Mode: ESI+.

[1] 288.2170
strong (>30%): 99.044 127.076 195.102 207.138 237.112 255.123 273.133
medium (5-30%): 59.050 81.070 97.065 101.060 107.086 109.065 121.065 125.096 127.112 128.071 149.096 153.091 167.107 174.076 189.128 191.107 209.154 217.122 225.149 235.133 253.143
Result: Ion formula probably C15H30NO4+. This scan alone may not settle the call. RT = 2.6 min.
Assigned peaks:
  59.050 = C3H7O+
  81.070 = C6H9+
  97.065 = C6H9O+
  99.044 = C5H7O2+
  101.060 = C5H9O2+
  107.086 = C8H11+
  109.065 = C7H9O+
  121.065 = C8H9O+
  125.096 = C8H13O+
  127.076 = C7H11O2+
  127.112 = C8H15O+
  149.096 = C10H13O+
  153.091 = C9H13O2+
  174.076 = C7H12NO4+
  189.128 = C13H17O+
  207.138 = C13H19O2+
  209.154 = C13H21O2+
  225.149 = C13H21O3+

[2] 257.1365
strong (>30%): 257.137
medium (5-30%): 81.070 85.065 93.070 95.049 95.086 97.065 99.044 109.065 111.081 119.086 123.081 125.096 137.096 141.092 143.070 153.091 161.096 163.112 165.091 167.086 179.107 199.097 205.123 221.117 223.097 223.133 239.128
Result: Tentatively the lipid MG 8:0;O (C11H22O5, [M+Na]+). Another ion of the same compound would help confirm this. RT = 2.6 min.
Assigned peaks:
  81.070 = C6H9+
  85.065 = C5H9O+
  93.070 = C7H9+
  95.049 = C6H7O+
  95.086 = C7H11+
  97.065 = C6H9O+
  99.044 = C5H7O2+
  109.065 = C7H9O+
  111.081 = C7H11O+
  119.086 = C9H11+
  123.081 = C8H11O+
  125.096 = C8H13O+
  137.096 = C9H13O+
  141.092 = C8H13O2+
  143.070 = C7H11O3+
  153.091 = C9H13O2+
  161.096 = C11H13O+
  163.112 = C11H15O+
  165.091 = C10H13O2+
  179.107 = C11H15O2+
  257.137 = precursor

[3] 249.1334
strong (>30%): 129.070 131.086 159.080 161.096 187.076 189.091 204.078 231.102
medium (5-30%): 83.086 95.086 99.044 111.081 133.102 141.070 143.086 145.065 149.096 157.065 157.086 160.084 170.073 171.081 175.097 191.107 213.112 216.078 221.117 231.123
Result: Tentatively the lipid MG 8:1;O2 (C11H20O6, [M+H]+). RT = 2.6 min

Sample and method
Species: Homo sapiens
Mass spectrometer: Q Exactive
Study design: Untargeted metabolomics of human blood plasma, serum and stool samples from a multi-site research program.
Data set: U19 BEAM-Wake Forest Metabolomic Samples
Tags: Serum, Plasma, Fecal
MassIVE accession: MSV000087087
